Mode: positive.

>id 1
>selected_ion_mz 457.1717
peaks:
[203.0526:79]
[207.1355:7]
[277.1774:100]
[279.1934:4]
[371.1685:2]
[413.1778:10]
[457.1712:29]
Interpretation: Ion formula probably C21H29O11+. This ion alone may not settle the call. It comes off at 4.3 min.

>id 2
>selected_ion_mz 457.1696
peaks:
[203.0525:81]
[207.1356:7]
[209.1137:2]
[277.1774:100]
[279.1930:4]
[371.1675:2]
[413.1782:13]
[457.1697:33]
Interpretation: Ion formula probably C21H29O11+. This ion alone may not settle the call. It comes off at 4.2 min.

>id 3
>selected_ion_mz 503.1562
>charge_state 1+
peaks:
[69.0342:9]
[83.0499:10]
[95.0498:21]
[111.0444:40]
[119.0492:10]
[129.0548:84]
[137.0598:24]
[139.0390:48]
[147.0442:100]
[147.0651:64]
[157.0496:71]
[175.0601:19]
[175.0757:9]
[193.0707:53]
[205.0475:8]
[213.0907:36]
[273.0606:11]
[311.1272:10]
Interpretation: C25H27O11+; most likely C25H26O11 as [M+H]+. No structure assigned. It comes off at 4.2 min.
Fragment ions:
69.0342: C4H5O+
83.0499: C5H7O+
95.0498: C6H7O+
111.0444: C6H7O2+
119.0492: C8H7O+
129.0548: C6H9O3+
137.0598: C8H9O2+
139.0390: C7H7O3+
147.0442: C9H7O2+
147.0651: C6H11O4+
157.0496: C7H9O4+
175.0601: C7H11O5+
175.0757: C11H11O2+
193.0707: C7H13O6+
213.0907: C14H13O2+
273.0606: C11H13O8+
311.1272: C19H19O4+

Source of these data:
Species: Cirsium pitcheri
Mass spectrometer: Orbitrap Fusion
Sample: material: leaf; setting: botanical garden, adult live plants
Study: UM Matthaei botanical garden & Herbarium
Tags: Plant peptides
